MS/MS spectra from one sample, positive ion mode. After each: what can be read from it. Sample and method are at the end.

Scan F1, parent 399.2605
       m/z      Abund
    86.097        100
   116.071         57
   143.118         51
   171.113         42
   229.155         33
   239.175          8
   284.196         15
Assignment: [M+H]+ of C19H34N4O5; a weak lead is Ile-Gly-Leu-Pro, CCC(C)C(N)C(=O)NCC(=O)NC(CC(C)C)C(=O)N1CCCC1C(=O)O or something close to it. Confidence 0.52. Observed at 151 s.
Peaks:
  m/z 86.097 C5H12N+
  m/z 116.071 C5H10NO2+
  m/z 143.118 C7H15N2O+
  m/z 171.113 C8H15N2O2+
  m/z 229.155 C11H21N2O3+
  m/z 239.175 C13H23N2O2+
  m/z 284.196 C14H26N3O3+

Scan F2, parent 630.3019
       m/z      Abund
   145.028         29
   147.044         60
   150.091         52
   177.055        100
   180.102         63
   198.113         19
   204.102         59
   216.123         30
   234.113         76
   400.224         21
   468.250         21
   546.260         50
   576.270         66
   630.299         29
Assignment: Likely formula C32H43N3O10 ([M+H]+, ion C32H44N3O10+). Confidence 0.86. Observed at 148 s.
Peaks:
  m/z 145.028 C9H5O2+
  m/z 147.044 C9H7O2+
  m/z 150.091 C9H12NO+
  m/z 177.055 C10H9O3+
  m/z 180.102 C10H14NO2+
  m/z 198.113 C10H16NO3+
  m/z 204.102 C12H14NO2+
  m/z 216.123 C10H18NO4+
  m/z 234.113 C13H16NO3+
  m/z 400.224 C22H30N3O4+
  m/z 468.250 C26H34N3O5+
  m/z 546.260 C31H36N3O6+ (CH8O4 lost)
  m/z 576.270 C32H38N3O7+ (3 H2O lost)
  m/z 630.299 precursor

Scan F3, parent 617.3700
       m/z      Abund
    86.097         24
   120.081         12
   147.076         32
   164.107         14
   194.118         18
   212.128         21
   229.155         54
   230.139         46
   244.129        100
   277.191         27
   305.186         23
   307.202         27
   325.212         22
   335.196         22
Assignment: Likely formula C31H48N6O7 ([M+H]+, ion C31H49N6O7+). This scan alone may not settle the call. Confidence 0.74. Observed at 157 s.
Peaks:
  m/z 86.097 C5H12N+
  m/z 120.081 C8H10N+
  m/z 147.076 C5H11N2O3+
  m/z 164.107 C10H14NO+
  m/z 194.118 C11H16NO2+
  m/z 212.128 C11H18NO3+
  m/z 229.155 C11H21N2O3+
  m/z 244.129 C10H18N3O4+
  m/z 277.191 C16H25N2O2+
  m/z 305.186 C17H25N2O3+
  m/z 307.202 C17H27N2O3+

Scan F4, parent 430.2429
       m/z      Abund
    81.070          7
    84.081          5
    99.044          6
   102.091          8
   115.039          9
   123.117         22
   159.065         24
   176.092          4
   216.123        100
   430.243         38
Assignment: [M+H]+ of C21H35NO8, probably COC(=O)CCC(=O)OCCN1C(C)(C)CC(OC(=O)CCC(=O)OC)CC1(C)C. Likely class: Carboxylic acids and derivatives. Confidence 0.78. Observed at 155 s.
Possible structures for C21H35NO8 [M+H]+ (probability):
  0.78 COC(=O)CCC(=O)OCCN1C(C)(C)CC(OC(=O)CCC(=O)OC)CC1(C)C
  0.22 not listed
Peaks:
  m/z 81.070 C6H9+
  m/z 84.081 C5H10N+ tetrahydropyridinium (piperidine type)
  m/z 99.044 C5H7O2+
  m/z 102.091 C5H12NO+
  m/z 115.039 C5H7O3+ from *C(=O)CCC(=O)OC
  m/z 123.117 C9H15+
  m/z 159.065 C7H11O4+ from *CCOC(=O)CCC(=O)OC
  m/z 176.092 C7H14NO4+
  m/z 216.123 C10H18NO4+
  m/z 430.243 precursor

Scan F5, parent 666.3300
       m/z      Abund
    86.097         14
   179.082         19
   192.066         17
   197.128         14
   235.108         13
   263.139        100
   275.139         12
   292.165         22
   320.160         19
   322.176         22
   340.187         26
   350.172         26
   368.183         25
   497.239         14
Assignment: Best ion formula, uncertain: C31H48N5O11+. This scan alone may not settle the call. Confidence 0.72. Observed at 156 s.
Peaks:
  m/z 86.097 C5H12N+
  m/z 179.082 C9H11N2O2+
  m/z 192.066 C10H10NO3+
  m/z 197.128 C10H17N2O2+
  m/z 235.108 C12H15N2O3+
  m/z 263.139 C14H19N2O3+
  m/z 275.139 C15H19N2O3+
  m/z 292.165 C15H22N3O3+
  m/z 320.160 C16H22N3O4+
  m/z 322.176 C16H24N3O4+
  m/z 340.187 C16H26N3O5+
  m/z 350.172 C17H24N3O5+
  m/z 368.183 C17H26N3O6+
  m/z 497.239 C25H37O10+

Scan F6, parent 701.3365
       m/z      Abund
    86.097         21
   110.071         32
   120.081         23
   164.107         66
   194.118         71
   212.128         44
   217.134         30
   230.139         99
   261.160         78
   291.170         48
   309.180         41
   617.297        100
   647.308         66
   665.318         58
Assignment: Precursor loses 2 H2O to 665.318, 3 H2O to 647.308. Low-mass fragments fit 120.081 C8H10N+, 86.097 C5H12N+. Commonly read as 120.081 (phenylalanine immonium), 86.097 (leucine or isoleucine immonium), though other structures fit. Observed at 160 s.

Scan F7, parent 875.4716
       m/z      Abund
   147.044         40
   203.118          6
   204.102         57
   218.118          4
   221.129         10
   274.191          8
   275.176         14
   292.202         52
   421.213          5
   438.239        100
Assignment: Best ion formula, uncertain: C50H63N6O8+. Confidence 0.67. Observed at 150 s.
Peaks:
  m/z 147.044 C9H7O2+
  m/z 203.118 C12H15N2O+
  m/z 204.102 C12H14NO2+
  m/z 218.118 C13H16NO2+
  m/z 221.129 C12H17N2O2+
  m/z 274.191 C16H24N3O+
  m/z 275.176 C16H23N2O2+
  m/z 292.202 C16H26N3O2+
  m/z 438.239 C25H32N3O4+

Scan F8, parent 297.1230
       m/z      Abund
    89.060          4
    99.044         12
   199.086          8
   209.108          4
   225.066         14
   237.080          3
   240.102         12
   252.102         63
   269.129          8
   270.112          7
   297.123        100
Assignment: Likely metal adduct ion. Confidence 0.56. Observed at 158 s.

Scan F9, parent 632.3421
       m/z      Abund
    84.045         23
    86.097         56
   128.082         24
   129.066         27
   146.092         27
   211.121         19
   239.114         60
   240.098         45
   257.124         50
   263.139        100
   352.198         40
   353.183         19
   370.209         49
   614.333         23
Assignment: Likely formula C30H45N7O8 ([M+H]+, ion C30H46N7O8+). Likely class: Polypeptides. Confidence 0.83. Observed at 158 s.
Peaks:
  m/z 84.045 C4H6NO+
  m/z 86.097 C5H12N+
  m/z 128.082 C5H10N3O+
  m/z 129.066 C5H9N2O2+
  m/z 146.092 C5H12N3O2+
  m/z 211.121 C11H17NO3+•
  m/z 263.139 C14H19N2O3+
  m/z 353.183 C16H25N4O5+
  m/z 370.209 C16H28N5O5+
  m/z 614.333 C30H44N7O7+ (H2O lost)

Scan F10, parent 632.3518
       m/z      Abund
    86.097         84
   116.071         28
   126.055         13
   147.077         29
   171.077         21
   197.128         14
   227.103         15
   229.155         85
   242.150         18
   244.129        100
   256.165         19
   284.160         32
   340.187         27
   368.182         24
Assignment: Likely formula C28H49N5O11 ([M+H]+, ion C28H50N5O11+). This scan alone may not settle the call. Confidence 0.75. Observed at 152 s.
Peaks:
  m/z 86.097 C5H12N+
  m/z 116.071 C5H10NO2+
  m/z 126.055 C6H8NO2+
  m/z 147.077 C5H11N2O3+
  m/z 171.077 C7H11N2O3+
  m/z 197.128 C10H17N2O2+
  m/z 227.103 C10H15N2O4+
  m/z 229.155 C11H21N2O3+
  m/z 242.150 C11H20N3O3+
  m/z 244.129 C10H18N3O4+
  m/z 256.165 C12H22N3O3+
  m/z 284.160 C13H22N3O4+
  m/z 340.187 C16H26N3O5+
  m/z 368.182 C17H26N3O6+

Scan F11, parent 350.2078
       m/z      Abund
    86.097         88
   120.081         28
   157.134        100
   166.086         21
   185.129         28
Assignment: [M+H]+ of C18H27N3O4; probably Ile-Ala-Phe, CCC(C)C(N)C(=O)NC(C)C(=O)NC(Cc1ccccc1)C(=O)O or a near isomer. Likely class: Polypeptides. Confidence 0.72. Observed at 153 s.
Possible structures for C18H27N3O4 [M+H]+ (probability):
  0.72 Ile-Ala-Phe, CCC(C)C(N)C(=O)NC(C)C(=O)NC(Cc1ccccc1)C(=O)O
  0.06 Leu-Ala-Phe, CC(C)CC(N)C(=O)NC(C)C(=O)NC(Cc1ccccc1)C(=O)O
  0.22 not listed
Peaks:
  m/z 86.097 C5H12N+
  m/z 120.081 C8H10N+
  m/z 157.134 C8H17N2O+
  m/z 166.086 C9H12NO2+
  m/z 185.129 C9H17N2O2+

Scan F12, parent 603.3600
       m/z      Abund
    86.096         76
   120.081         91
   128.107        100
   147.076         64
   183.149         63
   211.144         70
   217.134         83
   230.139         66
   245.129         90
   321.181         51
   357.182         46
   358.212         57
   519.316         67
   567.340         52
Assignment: Formula candidates: C33H51N2O8+, score 0.10; C28H51N4O10+, score 0.09. Precursor loses 2 H2O to 567.340. Low-mass fragments fit 120.081 C8H10N+, 86.096 C5H12N+. Commonly read as 120.081 (phenylalanine immonium), 86.096 (leucine or isoleucine immonium), though other structures fit. Observed at 156 s.

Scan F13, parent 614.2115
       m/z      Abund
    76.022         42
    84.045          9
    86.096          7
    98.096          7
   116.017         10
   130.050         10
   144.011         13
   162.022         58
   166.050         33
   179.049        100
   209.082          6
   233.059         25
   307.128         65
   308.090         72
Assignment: Best ion formula, uncertain: C25H36N5O11S+. Likely class: Carboxylic acids and derivatives. Confidence 0.56. Observed at 156 s.
Peaks:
  m/z 76.022 C2H6NS+
  m/z 84.045 C4H6NO+
  m/z 86.096 C5H12N+
  m/z 98.096 C6H12N+
  m/z 116.017 C4H6NOS+
  m/z 130.050 C5H8NO3+
  m/z 144.011 C5H6NO2S+
  m/z 162.022 C5H8NO3S+
  m/z 166.050 C8H8NO3+

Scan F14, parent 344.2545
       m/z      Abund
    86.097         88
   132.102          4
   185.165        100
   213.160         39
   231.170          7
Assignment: [M+H]+ of C17H33N3O4; a weak lead is Val-Leu-Ile, CCC(C)C(NC(=O)C(CC(C)C)NC(=O)C(N)C(C)C)C(=O)O or something close to it. Likely class: Polypeptides. Confidence 0.51. Observed at 148 s.
Peaks:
  m/z 86.097 C5H12N+
  m/z 132.102 C6H14NO2+
  m/z 185.165 C10H21N2O+
  m/z 213.160 C11H21N2O2+
  m/z 231.170 C11H23N2O3+

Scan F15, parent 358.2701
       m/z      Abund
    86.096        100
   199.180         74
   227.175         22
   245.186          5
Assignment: Likely formula C18H35N3O4 ([M+H]+, ion C18H36N3O4+). Confidence 0.99. Observed at 158 s.
Possible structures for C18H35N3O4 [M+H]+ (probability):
  0.15 Leu-leu-leu, CC(C)CC(N)C(=O)NC(CC(C)C)C(=O)NC(CC(C)C)C(=O)O
  0.04 Ile-Ile-Ile, CCC(C)C(N)C(=O)NC(C(=O)NC(C(=O)O)C(C)CC)C(C)CC
  0.81 not listed
Peaks:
  m/z 86.096 C5H12N+
  m/z 199.180 C11H23N2O+
  m/z 227.175 C12H23N2O2+
  m/z 245.186 C12H25N2O3+

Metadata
Organism: Zea mays, Bacillus subtilis
Acquired on: Q-Exactive
Preparation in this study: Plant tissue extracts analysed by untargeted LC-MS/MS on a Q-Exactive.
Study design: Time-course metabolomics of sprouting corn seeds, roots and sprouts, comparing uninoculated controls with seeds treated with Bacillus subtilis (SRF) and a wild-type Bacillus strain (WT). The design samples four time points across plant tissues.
Time: time point T1
Material: seed
Study: Corn Time Laps II
Tags: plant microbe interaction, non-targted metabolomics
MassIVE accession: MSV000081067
